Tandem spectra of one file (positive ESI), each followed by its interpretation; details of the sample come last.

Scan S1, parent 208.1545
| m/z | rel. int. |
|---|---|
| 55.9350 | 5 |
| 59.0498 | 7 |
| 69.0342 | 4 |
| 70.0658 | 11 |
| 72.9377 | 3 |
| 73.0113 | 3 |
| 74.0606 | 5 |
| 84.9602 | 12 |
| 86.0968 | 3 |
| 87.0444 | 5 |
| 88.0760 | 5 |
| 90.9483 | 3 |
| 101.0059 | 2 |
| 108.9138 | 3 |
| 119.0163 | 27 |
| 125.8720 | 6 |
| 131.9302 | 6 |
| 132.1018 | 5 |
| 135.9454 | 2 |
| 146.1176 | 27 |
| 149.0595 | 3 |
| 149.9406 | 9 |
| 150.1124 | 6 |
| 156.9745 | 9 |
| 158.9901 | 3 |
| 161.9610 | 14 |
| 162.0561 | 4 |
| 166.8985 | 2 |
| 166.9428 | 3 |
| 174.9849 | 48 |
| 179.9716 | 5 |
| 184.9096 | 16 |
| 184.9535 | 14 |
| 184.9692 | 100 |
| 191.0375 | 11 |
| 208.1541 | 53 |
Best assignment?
Ion formula C9H22NO4+; adduct and structure open. This scan alone may not settle the call. Some main peaks are unassigned, so the spectrum may be mixed. Retention 29 s.

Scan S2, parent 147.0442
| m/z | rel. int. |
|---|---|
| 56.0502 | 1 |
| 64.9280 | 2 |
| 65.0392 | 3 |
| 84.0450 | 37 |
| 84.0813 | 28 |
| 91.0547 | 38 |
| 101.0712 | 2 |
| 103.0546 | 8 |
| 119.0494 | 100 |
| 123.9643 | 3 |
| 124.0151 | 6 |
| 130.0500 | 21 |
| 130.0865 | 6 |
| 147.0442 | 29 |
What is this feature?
Losses from the precursor: CO to 119.0494. Small ions: 103.0546 C8H7+, 91.0547 C7H7+, 84.0813 C5H10N+, 84.0450 C4H6NO+. Retention 30 s.

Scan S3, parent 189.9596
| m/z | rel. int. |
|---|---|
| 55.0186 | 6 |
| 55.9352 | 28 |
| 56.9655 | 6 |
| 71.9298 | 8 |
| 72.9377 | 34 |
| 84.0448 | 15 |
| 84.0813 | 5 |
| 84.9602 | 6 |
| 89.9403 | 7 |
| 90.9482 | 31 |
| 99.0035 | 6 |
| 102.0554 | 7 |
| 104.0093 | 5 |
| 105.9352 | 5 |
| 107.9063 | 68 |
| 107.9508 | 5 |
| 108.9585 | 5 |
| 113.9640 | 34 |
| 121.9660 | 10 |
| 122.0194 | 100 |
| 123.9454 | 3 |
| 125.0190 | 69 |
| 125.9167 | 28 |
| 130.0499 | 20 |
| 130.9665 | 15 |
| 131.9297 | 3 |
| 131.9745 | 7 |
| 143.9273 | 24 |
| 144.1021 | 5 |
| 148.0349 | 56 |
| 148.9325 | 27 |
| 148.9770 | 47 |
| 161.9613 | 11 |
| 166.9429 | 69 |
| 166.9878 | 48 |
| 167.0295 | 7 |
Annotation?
Reads as inorganic or metal-containing ion. (p = 0.80). Retention 31 s.

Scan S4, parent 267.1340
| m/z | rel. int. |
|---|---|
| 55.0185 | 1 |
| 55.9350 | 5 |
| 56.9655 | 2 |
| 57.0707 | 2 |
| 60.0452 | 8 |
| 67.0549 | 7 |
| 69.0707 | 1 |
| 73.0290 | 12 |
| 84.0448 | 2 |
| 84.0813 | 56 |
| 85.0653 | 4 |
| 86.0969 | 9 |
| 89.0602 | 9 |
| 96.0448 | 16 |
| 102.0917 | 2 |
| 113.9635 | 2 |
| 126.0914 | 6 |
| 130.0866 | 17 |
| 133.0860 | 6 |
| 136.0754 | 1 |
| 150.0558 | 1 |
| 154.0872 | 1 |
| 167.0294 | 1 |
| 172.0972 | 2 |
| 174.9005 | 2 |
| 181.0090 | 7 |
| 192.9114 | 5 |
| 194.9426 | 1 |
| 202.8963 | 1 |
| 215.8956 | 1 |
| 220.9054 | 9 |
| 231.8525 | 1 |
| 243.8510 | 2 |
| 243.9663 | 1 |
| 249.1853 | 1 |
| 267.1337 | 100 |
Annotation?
Likely formula C13H19N2O4 ([M]+, ion C13H19N2O4+). (p = 0.85). Retention 33 s.
Peak formulas, by exact mass: 267.1337: C13H19N2O4+ precursor | 133.0860: C6H13O3+ | 130.0866: C6H12NO2+ | 126.0914: C7H12NO+ | 96.0448: C5H6NO+ | 89.0602: C4H9O2+ | 86.0969: C5H12N+ | 85.0653: C5H9O+ | 84.0813: C5H10N+ | 73.0290: C3H5O2+ | 67.0549: C5H7+ | 60.0452: C2H6NO+
Candidates for C13H19N2O4 [M]+, with the chance of each: CC(=O)NC(CCCC[n+]1cccc(O)c1)C(=O)O (in silico), p=0.23 | not listed, p=0.77

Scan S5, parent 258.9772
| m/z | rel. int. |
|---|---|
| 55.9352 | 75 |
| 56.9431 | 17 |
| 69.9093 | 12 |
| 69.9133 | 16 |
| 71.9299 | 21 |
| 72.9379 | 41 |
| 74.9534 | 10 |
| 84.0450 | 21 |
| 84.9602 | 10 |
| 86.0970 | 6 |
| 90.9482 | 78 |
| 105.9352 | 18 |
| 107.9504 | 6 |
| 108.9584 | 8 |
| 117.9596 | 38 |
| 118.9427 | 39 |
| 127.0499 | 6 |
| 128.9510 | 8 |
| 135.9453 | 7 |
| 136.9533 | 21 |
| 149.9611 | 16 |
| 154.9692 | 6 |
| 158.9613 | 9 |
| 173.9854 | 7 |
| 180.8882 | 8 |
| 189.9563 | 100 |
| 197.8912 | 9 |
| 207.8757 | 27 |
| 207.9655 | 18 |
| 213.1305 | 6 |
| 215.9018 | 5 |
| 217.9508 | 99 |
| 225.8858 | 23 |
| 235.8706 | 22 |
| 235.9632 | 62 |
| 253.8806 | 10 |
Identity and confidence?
Reads as inorganic or metal-containing ion. (p = 0.80). Retention 33 s.

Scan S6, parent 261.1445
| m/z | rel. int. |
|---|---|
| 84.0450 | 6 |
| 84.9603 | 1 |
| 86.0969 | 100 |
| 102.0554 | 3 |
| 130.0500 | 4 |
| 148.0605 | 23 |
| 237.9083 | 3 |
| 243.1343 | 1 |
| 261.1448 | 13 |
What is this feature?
[M+H]+ of C11H20N2O5; probably Leu-Glu, CC(C)CC(N)C(=O)NC(CCC(=O)O)C(=O)O or a near isomer. (p = 0.88). Retention 34 s.
Peak formulas, by exact mass: 261.1448: C11H21N2O5+ precursor | 148.0605: C5H10NO4+ | 130.0500: C5H8NO3+ | 86.0969: C5H12N+ | 84.0450: C4H6NO+
Candidates for C11H20N2O5 [M+H]+, with the chance of each: Leu-Glu, CC(C)CC(N)C(=O)NC(CCC(=O)O)C(=O)O, p=0.88 | not listed, p=0.12

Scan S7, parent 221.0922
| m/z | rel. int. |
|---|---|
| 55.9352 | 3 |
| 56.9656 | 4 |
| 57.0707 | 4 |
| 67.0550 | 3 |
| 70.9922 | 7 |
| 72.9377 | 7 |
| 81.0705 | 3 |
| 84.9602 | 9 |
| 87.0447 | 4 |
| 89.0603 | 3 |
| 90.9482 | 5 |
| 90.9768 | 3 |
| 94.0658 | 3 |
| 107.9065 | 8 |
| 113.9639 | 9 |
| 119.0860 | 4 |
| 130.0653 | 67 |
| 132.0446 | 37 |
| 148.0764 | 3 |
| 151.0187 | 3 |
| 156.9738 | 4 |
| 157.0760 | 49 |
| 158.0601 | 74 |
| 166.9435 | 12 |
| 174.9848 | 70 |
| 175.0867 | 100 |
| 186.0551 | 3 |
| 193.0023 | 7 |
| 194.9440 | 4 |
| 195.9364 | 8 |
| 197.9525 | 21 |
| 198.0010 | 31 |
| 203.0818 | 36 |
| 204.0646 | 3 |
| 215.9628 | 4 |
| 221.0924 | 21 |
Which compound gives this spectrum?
Likely formula C11H12N2O3 ([M+H]+, ion C11H13N2O3+). (p = 0.86). Retention 35 s.
Peak formulas, by exact mass: 221.0924: C11H13N2O3+ precursor | 203.0818: C11H11N2O2+ (loss of H2O) | 175.0867: C10H11N2O+ (loss of CH2O2) | 158.0601: C10H8NO+ (loss of CH5NO2) | 157.0760: C10H9N2+ (loss of CH2O2 + H2O) | 132.0446: C8H6NO+ (loss of C3H7NO2) | 130.0653: C9H8N+ (loss of C2H5NO3)
Candidates for C11H12N2O3 [M+H]+, with the chance of each: Oxindolylalanine, NC(CC1C(=O)Nc2ccccc21)C(=O)O, p=0.28 | O=CC1CC2(O)c3ccccc3NC2(O)N1, p=0.08 | 2-amino-3-(3-hydroxyindol-3-yl)propanoic acid, NC(CC1(O)C=Nc2ccccc21)C(=O)O, p=0.06 | not listed, p=0.58

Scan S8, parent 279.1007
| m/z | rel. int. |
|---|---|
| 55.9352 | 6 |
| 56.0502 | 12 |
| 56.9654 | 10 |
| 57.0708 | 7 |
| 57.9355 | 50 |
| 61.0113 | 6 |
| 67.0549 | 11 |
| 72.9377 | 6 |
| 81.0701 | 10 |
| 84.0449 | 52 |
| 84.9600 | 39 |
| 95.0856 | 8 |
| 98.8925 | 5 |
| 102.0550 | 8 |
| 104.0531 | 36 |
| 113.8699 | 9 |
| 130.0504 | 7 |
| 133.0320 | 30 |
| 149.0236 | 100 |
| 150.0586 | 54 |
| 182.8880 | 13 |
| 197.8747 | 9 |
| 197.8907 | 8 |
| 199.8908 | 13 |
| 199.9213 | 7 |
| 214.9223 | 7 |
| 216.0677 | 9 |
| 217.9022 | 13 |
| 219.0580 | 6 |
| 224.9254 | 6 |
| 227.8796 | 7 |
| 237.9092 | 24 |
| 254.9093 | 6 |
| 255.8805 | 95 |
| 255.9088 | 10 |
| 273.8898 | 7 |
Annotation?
[M+H]+ of C10H18N2O5S; probably gamma-Glutamylmethionine, CSCCC(NC(=O)CCC(N)C(=O)O)C(=O)O or a near isomer. (p = 0.76). Retention 40 s.
Peak formulas, by exact mass: 150.0586: C5H12NO2S+ | 149.0236: C8H5O3+ | 133.0320: C5H9O2S+ | 130.0504: C5H8NO3+ | 104.0531: C4H10NS+ | 102.0550: C4H8NO2+ | 95.0856: C7H11+ | 84.0449: C4H6NO+ | 81.0701: C6H9+ | 67.0549: C5H7+ | 61.0113: C2H5S+ | 57.0708: C4H9+ | 56.0502: C3H6N+
Candidates for C10H18N2O5S [M+H]+, with the chance of each: gamma-Glutamylmethionine, CSCCC(NC(=O)CCC(N)C(=O)O)C(=O)O, p=0.47 | Gaburedin F, CSCCC(NC(=O)NCCCC(=O)O)C(=O)O, p=0.04 | not listed, p=0.49

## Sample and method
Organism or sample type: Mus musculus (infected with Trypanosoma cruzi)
Instrument: Q Exactive
Method: polar C18, positive mode, Q Exactive
Extract: methanol (100%)
Latitude and longitude as deposited: 35.19 N, 97.44 W
Material: blood plasma
Treatment: vehicle
Health: acute Chagas disease
Data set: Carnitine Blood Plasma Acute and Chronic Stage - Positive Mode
